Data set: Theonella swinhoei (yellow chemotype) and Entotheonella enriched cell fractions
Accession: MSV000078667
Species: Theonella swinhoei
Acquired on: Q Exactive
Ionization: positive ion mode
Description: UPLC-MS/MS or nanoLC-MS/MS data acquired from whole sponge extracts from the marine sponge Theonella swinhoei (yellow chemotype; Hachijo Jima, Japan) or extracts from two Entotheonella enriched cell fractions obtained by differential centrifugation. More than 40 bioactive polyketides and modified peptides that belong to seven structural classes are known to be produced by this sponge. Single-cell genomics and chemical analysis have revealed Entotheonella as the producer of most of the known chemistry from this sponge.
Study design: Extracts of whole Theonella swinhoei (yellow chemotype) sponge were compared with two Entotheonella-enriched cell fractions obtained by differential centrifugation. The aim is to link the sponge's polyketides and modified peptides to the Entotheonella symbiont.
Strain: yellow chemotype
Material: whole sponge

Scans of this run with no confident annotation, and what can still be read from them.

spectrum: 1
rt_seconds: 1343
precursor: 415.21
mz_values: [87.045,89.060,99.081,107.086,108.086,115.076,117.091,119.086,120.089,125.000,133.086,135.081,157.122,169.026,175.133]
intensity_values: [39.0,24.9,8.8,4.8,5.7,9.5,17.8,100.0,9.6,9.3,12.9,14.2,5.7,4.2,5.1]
Fragments with one fitting formula: 119.086 C9H11+, 117.091 C6H13O2+, 115.076 C6H11O2+, 99.081 C6H11O+, 89.060 C4H9O2+, 87.045 C4H7O2+. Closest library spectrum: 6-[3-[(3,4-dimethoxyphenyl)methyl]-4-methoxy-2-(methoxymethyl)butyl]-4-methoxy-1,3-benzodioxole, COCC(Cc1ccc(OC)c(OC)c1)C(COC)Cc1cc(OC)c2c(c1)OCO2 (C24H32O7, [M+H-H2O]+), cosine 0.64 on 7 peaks; too weak to name it.

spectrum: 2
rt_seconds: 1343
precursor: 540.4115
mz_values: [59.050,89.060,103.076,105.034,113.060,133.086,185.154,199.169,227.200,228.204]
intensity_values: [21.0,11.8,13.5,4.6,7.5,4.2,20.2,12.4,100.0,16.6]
Fragments with one fitting formula: 113.060 C6H9O2+, 103.076 C5H11O2+, 89.060 C4H9O2+, 59.050 C3H7O+.

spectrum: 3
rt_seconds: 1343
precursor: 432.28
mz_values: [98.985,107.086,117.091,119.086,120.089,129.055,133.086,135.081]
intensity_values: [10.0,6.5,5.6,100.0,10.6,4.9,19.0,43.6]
Fragments with one fitting formula: 119.086 C9H11+, 117.091 C6H13O2+, 107.086 C8H11+.

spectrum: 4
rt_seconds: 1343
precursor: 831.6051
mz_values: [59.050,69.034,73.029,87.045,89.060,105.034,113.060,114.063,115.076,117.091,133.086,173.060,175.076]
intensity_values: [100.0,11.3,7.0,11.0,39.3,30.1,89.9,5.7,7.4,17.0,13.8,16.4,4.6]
Fragments with one fitting formula: 117.091 C6H13O2+, 115.076 C6H11O2+, 113.060 C6H9O2+, 89.060 C4H9O2+, 87.045 C4H7O2+, 73.029 C3H5O2+, 69.034 C4H5O+, 59.050 C3H7O+.

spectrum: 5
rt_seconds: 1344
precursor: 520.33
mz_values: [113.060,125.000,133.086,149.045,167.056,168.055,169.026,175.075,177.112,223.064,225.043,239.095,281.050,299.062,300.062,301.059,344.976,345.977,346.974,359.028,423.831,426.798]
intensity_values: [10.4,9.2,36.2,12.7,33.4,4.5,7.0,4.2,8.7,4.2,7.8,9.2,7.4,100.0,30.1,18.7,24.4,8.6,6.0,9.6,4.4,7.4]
Likely siloxane background ion.

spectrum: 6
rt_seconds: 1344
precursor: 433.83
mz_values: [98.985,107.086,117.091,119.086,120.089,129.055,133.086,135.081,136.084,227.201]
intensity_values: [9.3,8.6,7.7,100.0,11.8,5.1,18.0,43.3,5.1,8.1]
Fragments with one fitting formula: 129.055 C6H9O3+, 119.086 C9H11+, 117.091 C6H13O2+, 107.086 C8H11+.

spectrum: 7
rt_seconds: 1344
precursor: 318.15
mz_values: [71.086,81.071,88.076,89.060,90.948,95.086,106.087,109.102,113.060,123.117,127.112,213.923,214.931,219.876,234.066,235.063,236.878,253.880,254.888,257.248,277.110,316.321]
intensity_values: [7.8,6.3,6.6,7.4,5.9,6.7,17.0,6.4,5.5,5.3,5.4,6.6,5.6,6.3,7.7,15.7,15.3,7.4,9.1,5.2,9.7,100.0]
Fragments with one fitting formula: 127.112 C8H15O+, 123.117 C9H15+, 113.060 C6H9O2+, 109.102 C8H13+, 106.087 C4H12NO2+, 95.086 C7H11+, 89.060 C4H9O2+, 88.076 C4H10NO+, 81.071 C6H9+, 71.086 C5H11+.

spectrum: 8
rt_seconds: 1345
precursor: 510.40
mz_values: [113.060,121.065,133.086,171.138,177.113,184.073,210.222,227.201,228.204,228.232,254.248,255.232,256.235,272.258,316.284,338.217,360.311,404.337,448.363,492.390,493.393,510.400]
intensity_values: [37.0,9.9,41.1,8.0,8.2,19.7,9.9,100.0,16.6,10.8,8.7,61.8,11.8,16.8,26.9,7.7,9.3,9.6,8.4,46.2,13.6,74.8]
Fragments with one fitting formula: 121.065 C8H9O+, 113.060 C6H9O2+.

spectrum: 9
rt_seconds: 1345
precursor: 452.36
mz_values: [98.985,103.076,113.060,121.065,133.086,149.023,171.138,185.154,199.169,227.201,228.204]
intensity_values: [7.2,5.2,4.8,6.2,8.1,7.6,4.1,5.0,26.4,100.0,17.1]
Fragments with one fitting formula: 121.065 C8H9O+, 103.076 C5H11O2+.

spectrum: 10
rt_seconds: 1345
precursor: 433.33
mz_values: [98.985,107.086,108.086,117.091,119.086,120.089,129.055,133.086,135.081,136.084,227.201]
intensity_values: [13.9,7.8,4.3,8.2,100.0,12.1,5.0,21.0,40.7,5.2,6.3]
Fragments with one fitting formula: 119.086 C9H11+, 117.091 C6H13O2+, 107.086 C8H11+.

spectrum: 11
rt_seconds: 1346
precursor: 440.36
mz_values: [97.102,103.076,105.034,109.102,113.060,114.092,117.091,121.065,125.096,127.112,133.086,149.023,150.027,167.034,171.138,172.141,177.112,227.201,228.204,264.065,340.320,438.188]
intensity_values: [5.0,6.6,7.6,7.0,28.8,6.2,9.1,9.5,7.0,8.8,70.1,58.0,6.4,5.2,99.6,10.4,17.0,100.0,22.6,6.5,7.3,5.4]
Fragments with one fitting formula: 127.112 C8H15O+, 125.096 C8H13O+, 121.065 C8H9O+, 117.091 C6H13O2+, 114.092 C6H12NO+, 113.060 C6H9O2+, 109.102 C8H13+, 103.076 C5H11O2+, 97.102 C7H13+.

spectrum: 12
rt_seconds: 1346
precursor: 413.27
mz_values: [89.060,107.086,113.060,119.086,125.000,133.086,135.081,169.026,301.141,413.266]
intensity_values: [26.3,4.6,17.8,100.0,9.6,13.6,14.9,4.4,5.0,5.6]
Fragments with one fitting formula: 119.086 C9H11+, 113.060 C6H9O2+, 89.060 C4H9O2+.

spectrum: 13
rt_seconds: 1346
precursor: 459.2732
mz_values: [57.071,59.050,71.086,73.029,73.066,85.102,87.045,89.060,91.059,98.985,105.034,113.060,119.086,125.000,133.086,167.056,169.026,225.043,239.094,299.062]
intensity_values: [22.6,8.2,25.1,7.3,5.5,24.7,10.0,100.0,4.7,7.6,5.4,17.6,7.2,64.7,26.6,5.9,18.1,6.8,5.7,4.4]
Fragments with one fitting formula: 119.086 C9H11+, 113.060 C6H9O2+, 89.060 C4H9O2+, 87.045 C4H7O2+, 85.102 C6H13+, 73.066 C4H9O+, 73.029 C3H5O2+, 71.086 C5H11+, 59.050 C3H7O+.

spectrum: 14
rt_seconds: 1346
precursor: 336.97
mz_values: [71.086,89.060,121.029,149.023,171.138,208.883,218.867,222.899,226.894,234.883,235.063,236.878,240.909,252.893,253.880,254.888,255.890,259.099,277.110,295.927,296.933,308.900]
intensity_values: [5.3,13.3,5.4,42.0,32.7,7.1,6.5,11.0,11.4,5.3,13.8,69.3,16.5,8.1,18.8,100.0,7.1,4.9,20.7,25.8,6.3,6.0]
Fragments with one fitting formula: 89.060 C4H9O2+, 71.086 C5H11+.

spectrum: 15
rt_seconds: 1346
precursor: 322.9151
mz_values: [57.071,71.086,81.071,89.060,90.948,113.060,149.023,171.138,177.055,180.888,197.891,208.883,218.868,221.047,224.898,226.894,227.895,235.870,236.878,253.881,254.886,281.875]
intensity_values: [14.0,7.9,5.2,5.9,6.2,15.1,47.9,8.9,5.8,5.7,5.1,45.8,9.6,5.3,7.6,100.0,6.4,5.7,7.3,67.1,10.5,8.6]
Fragments with one fitting formula: 113.060 C6H9O2+, 89.060 C4H9O2+, 81.071 C6H9+, 71.086 C5H11+.

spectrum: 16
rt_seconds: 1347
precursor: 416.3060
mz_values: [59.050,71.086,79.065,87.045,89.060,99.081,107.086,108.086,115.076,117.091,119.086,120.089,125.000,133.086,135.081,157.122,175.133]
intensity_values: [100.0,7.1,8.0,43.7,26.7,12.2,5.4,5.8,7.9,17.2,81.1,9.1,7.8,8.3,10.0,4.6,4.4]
Fragments with one fitting formula: 119.086 C9H11+, 117.091 C6H13O2+, 115.076 C6H11O2+, 107.086 C8H11+, 99.081 C6H11O+, 89.060 C4H9O2+, 87.045 C4H7O2+, 71.086 C5H11+.

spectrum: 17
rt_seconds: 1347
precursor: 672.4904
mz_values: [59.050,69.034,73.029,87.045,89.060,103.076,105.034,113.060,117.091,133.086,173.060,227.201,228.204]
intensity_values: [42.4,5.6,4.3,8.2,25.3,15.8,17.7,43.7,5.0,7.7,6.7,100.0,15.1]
Fragments with one fitting formula: 113.060 C6H9O2+, 103.076 C5H11O2+, 89.060 C4H9O2+, 87.045 C4H7O2+, 69.034 C4H5O+.

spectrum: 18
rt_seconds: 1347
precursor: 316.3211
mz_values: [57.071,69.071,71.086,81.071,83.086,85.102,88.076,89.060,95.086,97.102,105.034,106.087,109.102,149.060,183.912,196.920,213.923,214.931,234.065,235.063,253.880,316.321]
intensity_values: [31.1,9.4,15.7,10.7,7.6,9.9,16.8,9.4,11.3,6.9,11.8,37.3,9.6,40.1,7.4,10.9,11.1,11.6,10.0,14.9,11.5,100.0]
Fragments with one fitting formula: 109.102 C8H13+, 106.087 C4H12NO2+, 97.102 C7H13+, 95.086 C7H11+, 89.060 C4H9O2+, 88.076 C4H10NO+, 85.102 C6H13+, 83.086 C6H11+, 81.071 C6H9+, 71.086 C5H11+, 69.071 C5H9+.

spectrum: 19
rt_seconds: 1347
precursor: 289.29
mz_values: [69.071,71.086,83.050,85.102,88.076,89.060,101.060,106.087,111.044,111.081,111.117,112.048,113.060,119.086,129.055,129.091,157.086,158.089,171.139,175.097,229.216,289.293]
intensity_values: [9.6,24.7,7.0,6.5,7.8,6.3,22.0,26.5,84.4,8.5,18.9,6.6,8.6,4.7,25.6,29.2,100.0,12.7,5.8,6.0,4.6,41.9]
Fragments with one fitting formula: 111.117 C8H15+, 89.060 C4H9O2+, 88.076 C4H10NO+, 85.102 C6H13+, 83.050 C5H7O+, 71.086 C5H11+, 69.071 C5H9+.

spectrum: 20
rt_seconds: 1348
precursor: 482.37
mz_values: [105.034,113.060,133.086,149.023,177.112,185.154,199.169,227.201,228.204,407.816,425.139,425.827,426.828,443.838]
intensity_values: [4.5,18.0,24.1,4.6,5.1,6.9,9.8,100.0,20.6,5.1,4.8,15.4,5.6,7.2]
Fragments with one fitting formula: 113.060 C6H9O2+.

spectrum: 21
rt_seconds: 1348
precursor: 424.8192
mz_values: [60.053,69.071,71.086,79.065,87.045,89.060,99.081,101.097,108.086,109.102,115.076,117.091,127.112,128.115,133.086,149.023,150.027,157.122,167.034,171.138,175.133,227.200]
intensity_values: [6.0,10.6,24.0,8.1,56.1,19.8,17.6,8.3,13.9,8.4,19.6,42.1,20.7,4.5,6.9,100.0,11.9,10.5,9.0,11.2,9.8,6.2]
Fragments with one fitting formula: 127.112 C8H15O+, 117.091 C6H13O2+, 115.076 C6H11O2+, 109.102 C8H13+, 101.097 C6H13O+, 99.081 C6H11O+, 89.060 C4H9O2+, 87.045 C4H7O2+, 71.086 C5H11+, 69.071 C5H9+.

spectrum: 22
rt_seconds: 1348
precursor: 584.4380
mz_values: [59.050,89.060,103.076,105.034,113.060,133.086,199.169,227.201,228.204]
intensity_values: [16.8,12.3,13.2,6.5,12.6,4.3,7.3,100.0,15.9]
Fragments with one fitting formula: 113.060 C6H9O2+, 103.076 C5H11O2+, 89.060 C4H9O2+, 59.050 C3H7O+.
